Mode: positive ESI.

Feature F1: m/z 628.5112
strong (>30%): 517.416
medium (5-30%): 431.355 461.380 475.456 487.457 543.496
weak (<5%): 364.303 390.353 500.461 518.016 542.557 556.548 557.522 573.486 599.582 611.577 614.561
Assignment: Likely inorganic or metal-containing ion. This scan alone may not settle the call. Retention 35.3 min.

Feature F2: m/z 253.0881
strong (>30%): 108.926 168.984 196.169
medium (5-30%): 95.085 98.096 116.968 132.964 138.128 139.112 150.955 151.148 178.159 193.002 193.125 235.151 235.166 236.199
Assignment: Low-mass fragments fit 139.112 C9H15O+, 95.085 C7H11+. Retention 35.3 min.

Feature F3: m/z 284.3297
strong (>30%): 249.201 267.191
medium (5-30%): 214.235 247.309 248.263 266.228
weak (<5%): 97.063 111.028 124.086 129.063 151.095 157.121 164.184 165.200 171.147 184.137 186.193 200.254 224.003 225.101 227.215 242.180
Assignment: Ion formula probably C19H42N+. Much of the strong signal is not assigned to this ion. Retention 35.5 min.

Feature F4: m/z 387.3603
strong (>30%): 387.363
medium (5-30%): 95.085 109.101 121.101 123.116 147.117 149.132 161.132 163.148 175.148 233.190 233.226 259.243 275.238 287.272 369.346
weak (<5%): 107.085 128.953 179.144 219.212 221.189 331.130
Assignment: Ion C27H47O+, likely [M+H]+ of C27H46O; structure open. Retention 35.5 min.
Chance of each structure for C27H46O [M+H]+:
- CC(C)CCCC(C)C1CCC2C3CCC4CC(O)CCC4(C)C3=CCC12C: 11%
- something else: 89%
Peak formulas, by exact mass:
- m/z 95.085 C7H11+
- m/z 107.085 C8H11+
- m/z 109.101 C8H13+
- m/z 121.101 C9H13+
- m/z 123.116 C9H15+
- m/z 147.117 C11H15+
- m/z 149.132 C11H17+
- m/z 161.132 C12H17+
- m/z 163.148 C12H19+
- m/z 175.148 C13H19+
- m/z 221.189 C15H25O+ (C12H22 lost)
- m/z 233.190 C16H25O+ (C11H22 lost)
- m/z 233.226 C17H29+ (C10H18O lost)
- m/z 259.243 C19H31+ (C8H16O lost)
- m/z 275.238 C19H31O+ (C8H16 lost)
- m/z 287.272 C21H35+ (C6H12O lost)
- m/z 387.363 C27H47O+ precursor

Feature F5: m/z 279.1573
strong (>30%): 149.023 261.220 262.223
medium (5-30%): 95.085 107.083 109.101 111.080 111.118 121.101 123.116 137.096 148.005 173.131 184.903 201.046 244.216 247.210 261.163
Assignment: Ion C16H23O4+, likely [M+H]+ of C16H22O4; structure open. Likely class: Benzene and substituted derivatives. Retention 35.6 min.
Chance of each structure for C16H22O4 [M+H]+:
- Dibutyl phthalate, CCCCOC(=O)c1ccccc1C(=O)OCCCC: 9%
- Octyl hydrogen phthalate, CCCCCCCCOC(=O)c1ccccc1C(=O)O: 4%
- Diisobutyl phthalate, CC(C)COC(=O)c1ccccc1C(=O)OCC(C)C: 4%
- something else: 83%
Peak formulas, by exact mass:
- m/z 95.085 C7H11+ (C9H12O4 lost)
- m/z 109.101 C8H13+ (C8H10O4 lost)
- m/z 111.080 C7H11O+ (C9H12O3 lost)
- m/z 121.101 C9H13+ (C7H10O4 lost)
- m/z 123.116 C9H15+ (C7H8O4 lost)
- m/z 137.096 C9H13O+ (C7H10O3 lost)
- m/z 149.023 C8H5O3+ (C8H18O lost)
- m/z 173.131 C13H17+ (C3H6O4 lost)

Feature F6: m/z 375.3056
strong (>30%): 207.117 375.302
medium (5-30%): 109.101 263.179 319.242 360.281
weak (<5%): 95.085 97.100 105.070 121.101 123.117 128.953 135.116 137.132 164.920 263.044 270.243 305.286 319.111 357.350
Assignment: Ion formula probably C28H39+. Retention 35.8 min.
Peak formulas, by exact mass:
- m/z 95.085 C7H11+
- m/z 109.101 C8H13+
- m/z 207.117 C16H15+ (C12H24 lost)
- m/z 263.179 C20H23+ (C8H16 lost)
- m/z 319.242 C24H31+ (C4H8 lost)
- m/z 360.281 C27H36+•
- m/z 375.302 C28H39+ precursor

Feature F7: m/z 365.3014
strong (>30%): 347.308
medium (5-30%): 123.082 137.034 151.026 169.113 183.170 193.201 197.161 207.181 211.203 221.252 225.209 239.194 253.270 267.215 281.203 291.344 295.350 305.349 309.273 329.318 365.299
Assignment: Ion formula probably C21H42NaO3+. Another ion of the same compound would help confirm this. Much of the strong signal is not assigned to this ion. Retention 35.9 min.

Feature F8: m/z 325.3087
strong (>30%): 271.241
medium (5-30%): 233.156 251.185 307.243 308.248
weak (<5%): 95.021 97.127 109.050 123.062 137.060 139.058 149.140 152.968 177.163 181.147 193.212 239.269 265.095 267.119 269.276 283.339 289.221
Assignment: The ion is C21H41O2+. This scan alone may not settle the call. Much of the strong signal is not assigned to this ion. Retention 36.0 min.

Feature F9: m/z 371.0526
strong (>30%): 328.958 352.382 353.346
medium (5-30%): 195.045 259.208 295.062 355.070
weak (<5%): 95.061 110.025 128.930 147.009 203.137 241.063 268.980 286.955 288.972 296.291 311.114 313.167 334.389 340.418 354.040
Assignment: Likely metal adduct ion. This scan alone may not settle the call. Retention 36.1 min.

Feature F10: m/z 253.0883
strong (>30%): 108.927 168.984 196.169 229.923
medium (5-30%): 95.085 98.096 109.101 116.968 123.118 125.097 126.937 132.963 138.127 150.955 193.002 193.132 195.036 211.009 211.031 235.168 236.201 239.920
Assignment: Low-mass fragments fit 109.101 C8H13+, 95.085 C7H11+. Retention 36.2 min.

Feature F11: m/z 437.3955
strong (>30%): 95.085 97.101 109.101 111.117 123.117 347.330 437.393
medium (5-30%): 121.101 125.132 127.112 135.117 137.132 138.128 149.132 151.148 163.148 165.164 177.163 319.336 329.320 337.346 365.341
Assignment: Ion formula probably C28H53O3+. Retention 36.3 min.
Peak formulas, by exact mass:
- m/z 95.085 C7H11+
- m/z 97.101 C7H13+
- m/z 109.101 C8H13+
- m/z 111.117 C8H15+
- m/z 121.101 C9H13+
- m/z 123.117 C9H15+
- m/z 125.132 C9H17+
- m/z 127.112 C8H15O+
- m/z 135.117 C10H15+
- m/z 137.132 C10H17+
- m/z 149.132 C11H17+
- m/z 151.148 C11H19+
- m/z 163.148 C12H19+
- m/z 165.164 C12H21+
- m/z 177.163 C13H21+
- m/z 319.336 C23H43+ (C5H10O3 lost)
- m/z 337.346 C23H45O+ (C5H8O2 lost)
- m/z 347.330 C24H43O+ (C4H10O2 lost)
- m/z 365.341 C24H45O2+ (C4H8O lost)

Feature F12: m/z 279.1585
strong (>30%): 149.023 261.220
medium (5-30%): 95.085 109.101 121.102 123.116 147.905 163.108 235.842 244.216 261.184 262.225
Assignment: [M+H]+ of C16H22O4; a weak lead is Dibutyl phthalate, CCCCOC(=O)c1ccccc1C(=O)OCCCC or something close to it. This scan alone may not settle the call. Retention 36.6 min.
Chance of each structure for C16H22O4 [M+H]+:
- Dibutyl phthalate, CCCCOC(=O)c1ccccc1C(=O)OCCCC: 52%
- Diisobutyl phthalate, CC(C)COC(=O)c1ccccc1C(=O)OCC(C)C: 7%
- Octyl hydrogen phthalate, CCCCCCCCOC(=O)c1ccccc1C(=O)O: 3%
- something else: 38%
Peak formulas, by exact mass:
- m/z 95.085 C7H11+ (C9H12O4 lost)
- m/z 109.101 C8H13+ (C8H10O4 lost)
- m/z 121.102 C9H13+ (C7H10O4 lost)
- m/z 123.116 C9H15+ (C7H8O4 lost)
- m/z 149.023 C8H5O3+ (C8H18O lost)

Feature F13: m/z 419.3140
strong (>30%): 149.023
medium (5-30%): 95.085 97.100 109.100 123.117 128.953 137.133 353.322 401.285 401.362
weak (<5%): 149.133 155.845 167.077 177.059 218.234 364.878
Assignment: The ion is C26H43O4+. This scan alone may not settle the call. Retention 36.7 min.
Chance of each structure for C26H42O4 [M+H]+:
- Diisononyl phthalate, CC(C)CCCCCCOC(=O)c1ccccc1C(=O)OCCCCCCC(C)C: 7%
- Octyl decyl phthalate, CCCCCCCCCCOC(=O)c1ccccc1C(=O)OCCCCCCCC: 5%
- Dinonyl phthalate, CCCCCCCCCOC(=O)c1ccccc1C(=O)OCCCCCCCCC: 4%
- 1-O-heptyl 2-O-(9-methyldecyl) benzene-1,2-dicarboxylate, CCCCCCCOC(=O)c1ccccc1C(=O)OCCCCCCCCC(C)C: 3%
- bis(2-ethylheptyl) benzene-1,2-dicarboxylate, CCCCCC(CC)COC(=O)c1ccccc1C(=O)OCC(CC)CCCCC: 3%
- something else: 78%
Peak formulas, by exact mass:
- m/z 95.085 C7H11+
- m/z 109.100 C8H13+
- m/z 123.117 C9H15+
- m/z 137.133 C10H17+
- m/z 149.023 C8H5O3+
- m/z 149.133 C11H17+

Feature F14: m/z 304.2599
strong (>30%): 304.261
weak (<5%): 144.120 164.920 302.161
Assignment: Ion formula probably C18H35NNaO+. Another ion of the same compound would help confirm this. Retention 36.7 min.

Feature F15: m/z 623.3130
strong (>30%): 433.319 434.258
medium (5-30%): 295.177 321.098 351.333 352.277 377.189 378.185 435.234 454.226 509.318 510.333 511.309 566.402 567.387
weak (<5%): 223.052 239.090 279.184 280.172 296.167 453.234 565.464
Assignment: Ion formula probably C33H51O7P2+. The selected precursor is its M+2 isotope peak. Retention 37.0 min.

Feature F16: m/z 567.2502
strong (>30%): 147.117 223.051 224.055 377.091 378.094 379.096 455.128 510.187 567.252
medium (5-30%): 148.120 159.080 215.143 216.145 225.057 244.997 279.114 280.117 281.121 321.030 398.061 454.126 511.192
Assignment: Neutral losses: C4H8 to 511.192. Low-mass fragments fit 147.117 C11H15+. Retention 37.1 min.

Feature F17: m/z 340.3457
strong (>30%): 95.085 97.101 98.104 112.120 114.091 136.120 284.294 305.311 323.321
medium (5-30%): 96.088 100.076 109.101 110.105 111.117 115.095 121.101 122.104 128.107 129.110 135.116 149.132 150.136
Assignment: Neutral losses: NH3 to 323.321, H2O + NH3 to 305.311. Low-mass fragments fit 135.116 C10H15+, 128.107 C7H14NO+, 121.101 C9H13+, 114.091 C6H12NO+, 111.117 C8H15+, 109.101 C8H13+, 100.076 C5H10NO+, 97.101 C7H13+, 95.085 C7H11+. Retention 37.8 min.

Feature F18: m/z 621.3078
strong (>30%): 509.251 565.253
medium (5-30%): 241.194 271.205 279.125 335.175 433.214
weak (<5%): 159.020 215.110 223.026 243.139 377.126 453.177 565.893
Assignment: The ion is C33H51O7P2+. This scan alone may not settle the call. Retention 37.9 min.

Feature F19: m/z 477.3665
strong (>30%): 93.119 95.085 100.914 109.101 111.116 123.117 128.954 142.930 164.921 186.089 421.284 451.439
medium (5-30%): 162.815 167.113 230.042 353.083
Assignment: Ion formula probably C28H49N2O4+. This scan alone may not settle the call. Retention 37.9 min.

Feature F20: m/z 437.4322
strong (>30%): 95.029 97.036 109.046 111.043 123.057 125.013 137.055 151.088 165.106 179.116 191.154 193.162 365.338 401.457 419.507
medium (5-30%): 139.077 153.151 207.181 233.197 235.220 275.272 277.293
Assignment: The ion is C29H57O2+. This scan alone may not settle the call. Much of the strong signal is not assigned to this ion. Retention 38.0 min.

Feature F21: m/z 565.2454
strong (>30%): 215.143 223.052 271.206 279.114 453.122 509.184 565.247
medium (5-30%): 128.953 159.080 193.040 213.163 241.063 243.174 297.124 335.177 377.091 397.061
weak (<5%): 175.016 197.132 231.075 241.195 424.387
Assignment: Ion formula probably C29H43O7P2+. Retention 38.1 min.
Peak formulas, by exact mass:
- m/z 159.080 C11H11O+
- m/z 213.163 C16H21+
- m/z 215.143 C15H19O+
- m/z 223.052 C11H12O3P+
- m/z 241.063 C11H14O4P+
- m/z 243.174 C17H23O+
- m/z 271.206 C19H27O+
- m/z 279.114 C15H20O3P+
- m/z 297.124 C15H22O4P+
- m/z 335.177 C19H28O3P+
- m/z 377.091 C15H23O7P2+ (C14H20 lost)
- m/z 397.061 C17H19O7P2+ (C12H24 lost)
- m/z 453.122 C21H27O7P2+ (C8H16 lost)
- m/z 509.184 C25H35O7P2+ (C4H8 lost)
- m/z 565.247 C29H43O7P2+ precursor

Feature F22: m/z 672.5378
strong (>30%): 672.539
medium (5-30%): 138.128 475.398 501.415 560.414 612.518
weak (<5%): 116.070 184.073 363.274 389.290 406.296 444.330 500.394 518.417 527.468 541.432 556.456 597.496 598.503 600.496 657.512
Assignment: Neutral losses: C2H4O2 to 612.518. Candidate ion formulas, none certain: C38H74NO8+ 0.85. The first would be C38H73NO8 as [M+H]+. Under C38H74NO8+: fragments: 612.518 C36H70NO6+, 598.503 C35H68NO6+, 560.414 C30H58NO8+, 556.456 C32H62NO6+, 527.468 C32H63O5+, 501.415 C29H57O6+, 500.394 C28H54NO6+, 475.398 C27H55O6+, 444.330 C24H46NO6+, 389.290 C21H41O6+, 363.274 C19H39O6+, 138.128 C9H16N+, 116.070 C5H10NO2+. Retention 38.2 min.

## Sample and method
Organism or sample type: Homo sapiens
MS platform: LTQ Orbitrap Velos
Material: Calu-3 2B4 cells
Treatment: icMERS-CoV infection
Time: 12 hours
Method: lipidomics, positive mode
Data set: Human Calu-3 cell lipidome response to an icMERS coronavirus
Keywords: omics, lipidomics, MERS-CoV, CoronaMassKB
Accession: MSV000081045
